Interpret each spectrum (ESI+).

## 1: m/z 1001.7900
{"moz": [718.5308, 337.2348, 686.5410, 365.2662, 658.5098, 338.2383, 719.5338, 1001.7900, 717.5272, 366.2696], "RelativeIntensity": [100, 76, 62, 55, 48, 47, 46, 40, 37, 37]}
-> No formula scored well. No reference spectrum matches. Retention 657 s.

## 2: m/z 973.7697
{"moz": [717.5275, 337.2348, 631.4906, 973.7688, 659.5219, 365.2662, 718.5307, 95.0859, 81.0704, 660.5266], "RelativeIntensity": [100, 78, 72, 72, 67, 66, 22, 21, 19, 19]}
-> Low-mass fragments fit 95.0859 C7H11+, 81.0704 C6H9+. No formula scored well. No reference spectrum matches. Retention 658 s.

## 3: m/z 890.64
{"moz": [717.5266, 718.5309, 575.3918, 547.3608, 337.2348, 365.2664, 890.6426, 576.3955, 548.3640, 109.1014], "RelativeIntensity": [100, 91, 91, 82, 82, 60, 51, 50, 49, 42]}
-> Low-mass fragments fit 109.1014 C8H13+. No formula scored well. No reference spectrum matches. Retention 658 s.

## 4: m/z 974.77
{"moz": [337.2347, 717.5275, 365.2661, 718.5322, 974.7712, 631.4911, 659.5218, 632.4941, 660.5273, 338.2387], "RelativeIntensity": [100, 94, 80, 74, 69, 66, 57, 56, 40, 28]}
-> No formula scored well. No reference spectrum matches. Retention 658 s.

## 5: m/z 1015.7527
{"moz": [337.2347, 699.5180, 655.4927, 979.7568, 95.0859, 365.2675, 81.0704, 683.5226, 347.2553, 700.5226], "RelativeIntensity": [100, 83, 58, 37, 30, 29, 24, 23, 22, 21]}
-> Low-mass fragments fit 95.0859 C7H11+, 81.0704 C6H9+. No formula scored well. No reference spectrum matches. Retention 659 s.

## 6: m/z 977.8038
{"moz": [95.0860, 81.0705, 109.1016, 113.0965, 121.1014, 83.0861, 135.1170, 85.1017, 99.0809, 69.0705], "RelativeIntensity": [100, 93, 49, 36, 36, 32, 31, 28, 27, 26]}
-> Low-mass fragments fit 113.0965 C7H13O+, 109.1016 C8H13+, 95.0860 C7H11+, 83.0861 C6H11+, 81.0705 C6H9+. No formula scored well. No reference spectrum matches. Retention 659 s.

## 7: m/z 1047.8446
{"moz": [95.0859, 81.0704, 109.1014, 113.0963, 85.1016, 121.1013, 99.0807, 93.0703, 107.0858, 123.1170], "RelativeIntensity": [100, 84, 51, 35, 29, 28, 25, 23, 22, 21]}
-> Low-mass fragments fit 113.0963 C7H13O+, 109.1014 C8H13+, 95.0859 C7H11+, 85.1016 C6H13+, 81.0704 C6H9+. No formula scored well. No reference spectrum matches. Retention 660 s.

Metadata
Organism or sample type: Euphorbiaceae
Mass spectrometer: Q-Exactive Plus
Study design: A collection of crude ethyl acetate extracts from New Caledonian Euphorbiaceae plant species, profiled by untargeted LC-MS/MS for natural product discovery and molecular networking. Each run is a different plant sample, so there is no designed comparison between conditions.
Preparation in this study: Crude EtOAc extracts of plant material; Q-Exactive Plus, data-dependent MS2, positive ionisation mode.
Setting: New Caledonia
Material: plant crude extract
Method: Q-Exactive Plus, ddMS2, positive mode
Extract: ethyl acetate
Project: New Caledonian Euphorbiaceae part1
Tags: euphorbiaceae, new-caledonia
